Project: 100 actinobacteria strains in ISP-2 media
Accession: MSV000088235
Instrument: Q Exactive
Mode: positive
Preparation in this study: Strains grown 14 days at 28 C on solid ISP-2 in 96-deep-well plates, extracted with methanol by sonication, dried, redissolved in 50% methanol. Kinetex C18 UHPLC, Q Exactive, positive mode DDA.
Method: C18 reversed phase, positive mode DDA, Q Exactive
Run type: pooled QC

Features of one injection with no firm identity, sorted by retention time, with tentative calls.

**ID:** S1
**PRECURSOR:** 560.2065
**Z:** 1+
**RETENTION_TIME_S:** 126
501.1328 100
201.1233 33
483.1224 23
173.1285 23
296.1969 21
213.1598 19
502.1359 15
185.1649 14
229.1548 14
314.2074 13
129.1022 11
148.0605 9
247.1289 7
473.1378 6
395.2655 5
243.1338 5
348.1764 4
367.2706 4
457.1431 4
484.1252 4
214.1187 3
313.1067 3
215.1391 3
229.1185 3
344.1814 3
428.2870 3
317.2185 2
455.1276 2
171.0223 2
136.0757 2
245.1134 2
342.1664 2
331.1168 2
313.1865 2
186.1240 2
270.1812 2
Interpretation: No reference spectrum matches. Formula candidates: C27H34N3O8S+ (86% of fragment height). Mass differences fit C3H9N to 501.1328. Low-mass fragments fit 173.1285 C8H17N2O2+, 148.0605 C5H10NO4+, 129.1022 C6H13N2O+.

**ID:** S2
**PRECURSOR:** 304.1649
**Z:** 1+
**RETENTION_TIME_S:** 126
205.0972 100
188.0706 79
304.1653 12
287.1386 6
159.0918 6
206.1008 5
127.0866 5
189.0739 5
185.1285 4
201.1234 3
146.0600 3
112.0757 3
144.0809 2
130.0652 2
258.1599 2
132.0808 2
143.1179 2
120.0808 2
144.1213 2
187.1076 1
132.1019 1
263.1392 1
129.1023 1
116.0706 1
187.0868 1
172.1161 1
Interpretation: Tentatively Val-trp, CC(C)C(N)C(=O)NC(Cc1c[nH]c2ccccc12)C(=O)O or a related isomer (C16H21N3O3, [M+H]+). Likely class: Carboxylic acids and derivatives.
Annotated peaks: m/z 304.1653 C16H22N3O3+ (precursor); m/z 287.1386 C16H19N2O3+ (NH3 lost); m/z 205.0972 C11H13N2O2+ (C5H9NO lost); m/z 188.0706 C11H10NO2+; m/z 159.0918 C10H11N2+; m/z 127.0866 C6H11N2O+
Ranked candidates for C16H21N3O3 [M+H]+: Val-trp, CC(C)C(N)C(=O)NC(Cc1c[nH]c2ccccc12)C(=O)O, p=61%; 2-(2-aminopentanoylamino)-3-(1H-indol-3-yl)propanoic acid, CCCC(N)C(=O)NC(Cc1c[nH]c2ccccc12)C(=O)O, p=5%; NCCCCC(=O)NC(Cc1c[nH]c2ccccc12)C(=O)O (in silico), p=3%; none of these, p=31%

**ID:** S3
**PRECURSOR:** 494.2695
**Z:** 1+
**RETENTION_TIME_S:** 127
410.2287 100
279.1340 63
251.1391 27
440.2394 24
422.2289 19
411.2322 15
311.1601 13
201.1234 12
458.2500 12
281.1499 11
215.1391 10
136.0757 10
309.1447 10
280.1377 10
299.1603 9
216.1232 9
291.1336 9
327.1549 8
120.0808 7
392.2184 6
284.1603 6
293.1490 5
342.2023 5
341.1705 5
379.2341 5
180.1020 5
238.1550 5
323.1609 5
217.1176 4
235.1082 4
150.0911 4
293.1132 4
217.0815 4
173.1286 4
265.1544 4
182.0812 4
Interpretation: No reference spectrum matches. No formula scored well. Low-mass fragments fit 136.0757 C8H10NO+, 120.0808 C8H10N+.

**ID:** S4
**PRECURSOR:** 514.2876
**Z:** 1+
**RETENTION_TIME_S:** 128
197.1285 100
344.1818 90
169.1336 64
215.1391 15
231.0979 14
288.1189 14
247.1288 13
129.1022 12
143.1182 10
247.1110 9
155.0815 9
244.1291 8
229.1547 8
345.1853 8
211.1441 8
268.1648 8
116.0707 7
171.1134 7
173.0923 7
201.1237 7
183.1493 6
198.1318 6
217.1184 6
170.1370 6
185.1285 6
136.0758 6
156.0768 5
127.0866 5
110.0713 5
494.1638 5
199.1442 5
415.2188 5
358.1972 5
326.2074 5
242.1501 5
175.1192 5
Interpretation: Ion formula probably C23H40N5O8+.
Annotated peaks: m/z 415.2188 C18H31N4O7+ (C5H9NO lost); m/z 358.1972 C16H28N3O6+; m/z 344.1818 C15H26N3O6+; m/z 326.2074 C16H28N3O4+; m/z 288.1189 C11H18N3O6+; m/z 268.1648 C13H22N3O3+; m/z 247.1288 C10H19N2O5+; m/z 247.1110 C18H15O+; m/z 244.1291 C10H18N3O4+; m/z 242.1501 C11H20N3O3+; m/z 231.0979 C9H15N2O5+; m/z 229.1547 C11H21N2O3+; m/z 217.1184 C9H17N2O4+; m/z 215.1391 C10H19N2O3+; m/z 211.1441 C11H19N2O2+; m/z 201.1237 C9H17N2O3+; m/z 199.1442 C10H19N2O2+; m/z 197.1285 C10H17N2O2+; m/z 185.1285 C9H17N2O2+; m/z 183.1493 C10H19N2O+; m/z 175.1192 C6H15N4O2+; m/z 173.0923 C7H13N2O3+; m/z 171.1134 C8H15N2O2+; m/z 169.1336 C9H17N2O+; m/z 156.0768 C6H10N3O2+; m/z 155.0815 C7H11N2O2+; m/z 143.1182 C7H15N2O+; m/z 136.0758 C8H10NO+; m/z 129.1022 C6H13N2O+; m/z 127.0866 C6H11N2O+; m/z 116.0707 C5H10NO2+; m/z 110.0713 C5H8N3+

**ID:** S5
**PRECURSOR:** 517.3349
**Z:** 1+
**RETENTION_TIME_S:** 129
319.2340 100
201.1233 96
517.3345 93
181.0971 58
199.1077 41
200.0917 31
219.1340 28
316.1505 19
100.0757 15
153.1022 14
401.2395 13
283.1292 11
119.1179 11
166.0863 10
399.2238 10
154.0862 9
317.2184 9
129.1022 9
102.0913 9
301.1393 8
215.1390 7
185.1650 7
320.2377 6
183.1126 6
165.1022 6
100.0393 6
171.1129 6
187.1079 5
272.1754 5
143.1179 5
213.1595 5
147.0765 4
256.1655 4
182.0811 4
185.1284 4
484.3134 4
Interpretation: Tentatively abloxime / IC202C, NCCCCCN(O)C(=O)CCC(=O)NCCCCCN(O)C(=O)CCC(=O)NCCCCC=NO or a related isomer (C23H44N6O7, [M+H]+).
Annotated peaks: m/z 517.3345 C23H45N6O7+ (precursor); m/z 401.2395 C18H33N4O6+; m/z 399.2238 C18H31N4O6+; m/z 319.2340 C14H31N4O4+; m/z 317.2184 C14H29N4O4+; m/z 316.1505 C13H22N3O6+; m/z 301.1393 C13H21N2O6+; m/z 283.1292 C13H19N2O5+; m/z 272.1754 C16H22N3O+; m/z 256.1655 C12H22N3O3+; m/z 219.1340 C9H19N2O4+; m/z 215.1390 C10H19N2O3+; m/z 213.1595 C11H21N2O2+; m/z 201.1233 C9H17N2O3+; m/z 200.0917 C9H14NO4+; m/z 199.1077 C9H15N2O3+; m/z 187.1079 C8H15N2O3+; m/z 185.1650 C10H21N2O+; m/z 185.1284 C9H17N2O2+; m/z 183.1126 C9H15N2O2+; m/z 182.0811 C9H12NO3+; m/z 181.0971 C9H13N2O2+; m/z 171.1129 C8H15N2O2+; m/z 166.0863 C9H12NO2+; m/z 165.1022 C9H13N2O+; m/z 154.0862 C8H12NO2+; m/z 153.1022 C8H13N2O+; m/z 147.0765 C5H11N2O3+; m/z 143.1179 C7H15N2O+; m/z 129.1022 C6H13N2O+; m/z 119.1179 C5H15N2O+; m/z 102.0913 C5H12NO+; m/z 100.0757 C5H10NO+; m/z 100.0393 C4H6NO2+

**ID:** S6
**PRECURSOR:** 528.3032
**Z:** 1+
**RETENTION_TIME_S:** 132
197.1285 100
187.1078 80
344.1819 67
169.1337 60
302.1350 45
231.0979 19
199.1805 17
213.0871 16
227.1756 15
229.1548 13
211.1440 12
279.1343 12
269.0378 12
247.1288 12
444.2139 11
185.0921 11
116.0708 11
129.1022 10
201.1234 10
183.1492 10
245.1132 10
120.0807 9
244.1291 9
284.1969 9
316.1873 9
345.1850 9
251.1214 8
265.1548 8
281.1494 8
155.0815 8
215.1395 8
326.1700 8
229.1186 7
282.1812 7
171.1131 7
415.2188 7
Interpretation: Ion formula probably C24H42N5O8+.
Annotated peaks: m/z 415.2188 C18H31N4O7+; m/z 344.1819 C15H26N3O6+; m/z 326.1700 C15H24N3O5+; m/z 316.1873 C14H26N3O5+; m/z 302.1350 C12H20N3O6+; m/z 284.1969 C14H26N3O3+; m/z 282.1812 C14H24N3O3+; m/z 281.1494 C14H21N2O4+; m/z 279.1343 C14H19N2O4+; m/z 265.1548 C14H21N2O3+; m/z 247.1288 C10H19N2O5+; m/z 245.1132 C10H17N2O5+; m/z 244.1291 C10H18N3O4+; m/z 231.0979 C9H15N2O5+; m/z 229.1548 C11H21N2O3+; m/z 229.1186 C10H17N2O4+; m/z 227.1756 C12H23N2O2+; m/z 215.1395 C10H19N2O3+; m/z 213.0871 C9H13N2O4+; m/z 211.1440 C11H19N2O2+; m/z 201.1234 C9H17N2O3+; m/z 199.1805 C11H23N2O+; m/z 197.1285 C10H17N2O2+; m/z 187.1078 C8H15N2O3+; m/z 185.0921 C8H13N2O3+; m/z 183.1492 C10H19N2O+; m/z 171.1131 C8H15N2O2+; m/z 169.1337 C9H17N2O+; m/z 155.0815 C7H11N2O2+; m/z 129.1022 C6H13N2O+; m/z 120.0807 C8H10N+; m/z 116.0708 C5H10NO2+

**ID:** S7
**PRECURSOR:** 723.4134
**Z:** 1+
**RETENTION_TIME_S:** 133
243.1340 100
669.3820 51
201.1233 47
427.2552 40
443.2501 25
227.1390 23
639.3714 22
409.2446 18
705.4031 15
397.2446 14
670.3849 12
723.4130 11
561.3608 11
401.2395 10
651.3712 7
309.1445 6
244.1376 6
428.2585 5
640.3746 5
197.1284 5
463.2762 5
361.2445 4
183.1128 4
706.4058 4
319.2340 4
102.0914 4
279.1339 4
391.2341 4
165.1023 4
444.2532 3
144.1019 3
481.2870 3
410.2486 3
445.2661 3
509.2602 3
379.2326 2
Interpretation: Tentatively CC(=O)N(O)CCCCCNC(=O)CCC(=O)N(O)CCCCCNC(=O)CCC(=O)N(O)CCCCCNCC1(O)OC(CO)C(O)C1O or a related isomer (C31H58N6O13, [M+H]+). Likely class: Organooxygen compounds.
Annotated peaks: m/z 723.4130 C31H59N6O13+ (precursor); m/z 705.4031 C31H57N6O12+ (H2O lost); m/z 669.3820 C31H53N6O10+ (3 H2O lost); m/z 561.3608 C25H49N6O8+; m/z 463.2762 C20H39N4O8+; m/z 361.2445 C16H33N4O5+; m/z 319.2340 C14H31N4O4+; m/z 309.1445 C15H21N2O5+; m/z 243.1340 C11H19N2O4+; m/z 227.1390 C11H19N2O3+; m/z 201.1233 C9H17N2O3+; m/z 197.1284 C10H17N2O2+; m/z 183.1128 C9H15N2O2+
Ranked candidates for C31H58N6O13 [M+H]+: CC(=O)N(O)CCCCCNC(=O)CCC(=O)N(O)CCCCCNC(=O)CCC(=O)N(O)CCCCCNCC1(O)OC(CO)C(O)C1O, p=39%; none of these, p=61%

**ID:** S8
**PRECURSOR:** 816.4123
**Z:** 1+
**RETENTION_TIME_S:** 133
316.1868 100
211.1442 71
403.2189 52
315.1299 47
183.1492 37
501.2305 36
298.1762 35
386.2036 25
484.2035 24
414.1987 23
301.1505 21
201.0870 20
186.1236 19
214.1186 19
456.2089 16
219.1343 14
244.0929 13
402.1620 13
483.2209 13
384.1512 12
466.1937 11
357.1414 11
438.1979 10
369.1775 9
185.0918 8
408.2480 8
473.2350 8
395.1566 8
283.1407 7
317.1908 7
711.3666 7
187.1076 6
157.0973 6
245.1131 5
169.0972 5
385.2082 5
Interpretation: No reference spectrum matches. No formula scored well. Low-mass fragments fit 169.0972 C8H13N2O2+, 157.0973 C7H13N2O2+.

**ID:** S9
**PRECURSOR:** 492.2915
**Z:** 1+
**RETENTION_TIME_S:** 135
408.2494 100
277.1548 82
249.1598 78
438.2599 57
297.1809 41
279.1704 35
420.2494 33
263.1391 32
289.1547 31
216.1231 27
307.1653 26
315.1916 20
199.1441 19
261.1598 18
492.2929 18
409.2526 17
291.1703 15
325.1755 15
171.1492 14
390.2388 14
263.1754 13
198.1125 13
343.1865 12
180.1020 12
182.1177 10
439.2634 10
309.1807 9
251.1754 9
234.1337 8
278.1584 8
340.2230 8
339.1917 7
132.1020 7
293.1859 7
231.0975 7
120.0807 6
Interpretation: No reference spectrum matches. No formula scored well. Mass differences fit 3 H2O to 438.2599. Low-mass fragments fit 171.1492 C9H19N2O+, 132.1020 C6H14NO2+, 120.0807 C8H10N+.

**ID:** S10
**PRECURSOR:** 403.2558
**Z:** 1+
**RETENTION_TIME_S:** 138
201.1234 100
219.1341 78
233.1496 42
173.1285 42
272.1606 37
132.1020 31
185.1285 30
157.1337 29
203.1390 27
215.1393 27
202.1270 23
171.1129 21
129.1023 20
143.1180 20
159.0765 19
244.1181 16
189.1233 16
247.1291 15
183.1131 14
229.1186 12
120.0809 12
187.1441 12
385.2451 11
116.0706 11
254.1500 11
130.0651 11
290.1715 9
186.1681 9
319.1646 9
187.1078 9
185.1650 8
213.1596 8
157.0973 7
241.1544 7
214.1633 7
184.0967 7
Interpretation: Ion formula probably C18H35N4O6+.
Annotated peaks: m/z 385.2451 C18H33N4O5+ (H2O lost); m/z 290.1715 C12H24N3O5+; m/z 272.1606 C12H22N3O4+; m/z 254.1500 C12H20N3O3+; m/z 247.1291 C10H19N2O5+; m/z 244.1181 C11H18NO5+; m/z 241.1544 C12H21N2O3+; m/z 233.1496 C10H21N2O4+; m/z 229.1186 C10H17N2O4+; m/z 219.1341 C9H19N2O4+; m/z 215.1393 C10H19N2O3+; m/z 213.1596 C11H21N2O2+; m/z 203.1390 C9H19N2O3+; m/z 201.1234 C9H17N2O3+; m/z 189.1233 C8H17N2O3+; m/z 187.1441 C9H19N2O2+; m/z 187.1078 C8H15N2O3+; m/z 185.1650 C10H21N2O+; m/z 185.1285 C9H17N2O2+; m/z 184.0967 C9H14NO3+; m/z 183.1131 C9H15N2O2+; m/z 173.1285 C8H17N2O2+; m/z 171.1129 C8H15N2O2+; m/z 159.0765 C6H11N2O3+; m/z 157.1337 C8H17N2O+; m/z 157.0973 C7H13N2O2+; m/z 143.1180 C7H15N2O+; m/z 132.1020 C6H14NO2+; m/z 130.0651 C9H8N+; m/z 129.1023 C6H13N2O+; m/z 120.0809 C8H10N+; m/z 116.0706 C5H10NO2+

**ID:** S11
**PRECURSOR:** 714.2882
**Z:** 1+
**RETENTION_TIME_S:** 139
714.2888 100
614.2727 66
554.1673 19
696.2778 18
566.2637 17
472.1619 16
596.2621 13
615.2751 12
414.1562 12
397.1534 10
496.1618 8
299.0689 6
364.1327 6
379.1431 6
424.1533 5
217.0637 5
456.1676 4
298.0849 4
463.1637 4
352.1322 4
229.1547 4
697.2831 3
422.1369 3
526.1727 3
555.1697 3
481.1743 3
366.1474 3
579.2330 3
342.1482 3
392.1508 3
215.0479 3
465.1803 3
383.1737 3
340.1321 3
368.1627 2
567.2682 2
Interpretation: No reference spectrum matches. No formula scored well. Mass differences fit H2O to 696.2778.

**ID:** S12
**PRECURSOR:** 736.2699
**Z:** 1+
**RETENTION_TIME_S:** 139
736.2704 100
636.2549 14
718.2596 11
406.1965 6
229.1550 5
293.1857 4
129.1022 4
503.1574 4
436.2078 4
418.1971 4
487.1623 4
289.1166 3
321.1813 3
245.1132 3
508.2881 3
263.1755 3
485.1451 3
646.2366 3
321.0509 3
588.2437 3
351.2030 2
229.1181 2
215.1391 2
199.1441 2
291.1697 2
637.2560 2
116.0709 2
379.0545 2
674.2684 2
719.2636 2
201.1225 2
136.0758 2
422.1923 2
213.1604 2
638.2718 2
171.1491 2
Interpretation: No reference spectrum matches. Formula candidates: C36H37F3N7O7+ (100% of fragment height); C35H41F3N3O11+ (100% of fragment height). Mass differences fit H2O to 718.2596. Low-mass fragments fit 171.1491 C9H19N2O+, 136.0758 C8H10NO+, 129.1022 C6H13N2O+, 116.0709 C5H10NO2+.

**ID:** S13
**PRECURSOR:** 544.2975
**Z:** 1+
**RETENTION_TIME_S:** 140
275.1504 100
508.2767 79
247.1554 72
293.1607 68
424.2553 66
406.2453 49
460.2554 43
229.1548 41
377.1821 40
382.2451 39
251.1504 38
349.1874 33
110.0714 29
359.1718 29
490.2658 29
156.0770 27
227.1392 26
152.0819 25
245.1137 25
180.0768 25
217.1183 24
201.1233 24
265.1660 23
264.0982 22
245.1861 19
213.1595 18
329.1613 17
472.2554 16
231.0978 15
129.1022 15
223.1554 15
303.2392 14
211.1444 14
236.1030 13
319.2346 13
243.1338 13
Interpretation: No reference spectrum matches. No formula scored well. Mass differences fit 2 H2O to 508.2767, 3 H2O to 490.2658, C6H10O5 to 382.2451. Low-mass fragments fit 156.0770 C6H10N3O2+, 152.0819 C7H10N3O+, 129.1022 C6H13N2O+, 110.0714 C5H8N3+. Often a marker: 110.0714 (histidine immonium); isomers are possible.

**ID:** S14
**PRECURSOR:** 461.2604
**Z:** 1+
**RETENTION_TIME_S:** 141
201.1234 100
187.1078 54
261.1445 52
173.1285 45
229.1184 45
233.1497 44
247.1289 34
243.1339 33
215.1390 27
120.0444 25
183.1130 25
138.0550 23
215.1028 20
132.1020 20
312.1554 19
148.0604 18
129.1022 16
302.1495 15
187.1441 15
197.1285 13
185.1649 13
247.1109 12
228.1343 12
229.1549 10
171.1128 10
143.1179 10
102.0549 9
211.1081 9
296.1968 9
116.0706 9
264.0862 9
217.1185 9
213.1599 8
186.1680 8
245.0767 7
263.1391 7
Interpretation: Ion formula probably C20H37N4O8+.
Annotated peaks: m/z 312.1554 C14H22N3O5+; m/z 296.1968 C15H26N3O3+; m/z 261.1445 C11H21N2O5+; m/z 247.1289 C10H19N2O5+; m/z 247.1109 C18H15O+; m/z 245.0767 C9H13N2O6+; m/z 243.1339 C11H19N2O4+; m/z 233.1497 C10H21N2O4+; m/z 229.1549 C11H21N2O3+; m/z 229.1184 C10H17N2O4+; m/z 228.1343 C10H18N3O3+; m/z 217.1185 C9H17N2O4+; m/z 215.1390 C10H19N2O3+; m/z 215.1028 C9H15N2O4+; m/z 213.1599 C11H21N2O2+; m/z 211.1081 C10H15N2O3+; m/z 201.1234 C9H17N2O3+; m/z 197.1285 C10H17N2O2+; m/z 187.1441 C9H19N2O2+; m/z 187.1078 C8H15N2O3+; m/z 185.1649 C10H21N2O+; m/z 183.1130 C9H15N2O2+; m/z 173.1285 C8H17N2O2+; m/z 171.1128 C8H15N2O2+; m/z 148.0604 C5H10NO4+; m/z 143.1179 C7H15N2O+; m/z 138.0550 C7H8NO2+; m/z 132.1020 C6H14NO2+; m/z 129.1022 C6H13N2O+; m/z 120.0444 C7H6NO+; m/z 116.0706 C5H10NO2+; m/z 102.0549 C4H8NO2+

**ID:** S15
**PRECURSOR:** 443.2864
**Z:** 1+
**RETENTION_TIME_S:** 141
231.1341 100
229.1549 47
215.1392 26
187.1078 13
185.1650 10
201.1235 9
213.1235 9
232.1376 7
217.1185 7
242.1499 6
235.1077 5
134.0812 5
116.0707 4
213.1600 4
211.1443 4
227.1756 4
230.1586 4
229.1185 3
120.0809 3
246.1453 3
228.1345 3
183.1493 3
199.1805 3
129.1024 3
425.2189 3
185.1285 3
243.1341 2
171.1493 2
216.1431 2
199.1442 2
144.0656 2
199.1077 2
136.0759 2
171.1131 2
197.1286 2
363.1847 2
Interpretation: Ion formula probably C21H39N4O6+. A better scan would help confirm this.
Annotated peaks: m/z 242.1499 C11H20N3O3+; m/z 235.1077 C12H15N2O3+; m/z 231.1341 C10H19N2O4+; m/z 229.1549 C11H21N2O3+; m/z 217.1185 C9H17N2O4+; m/z 215.1392 C10H19N2O3+; m/z 213.1600 C11H21N2O2+; m/z 213.1235 C10H17N2O3+; m/z 201.1235 C9H17N2O3+; m/z 187.1078 C8H15N2O3+; m/z 185.1650 C10H21N2O+; m/z 134.0812 C5H12NO3+; m/z 116.0707 C5H10NO2+
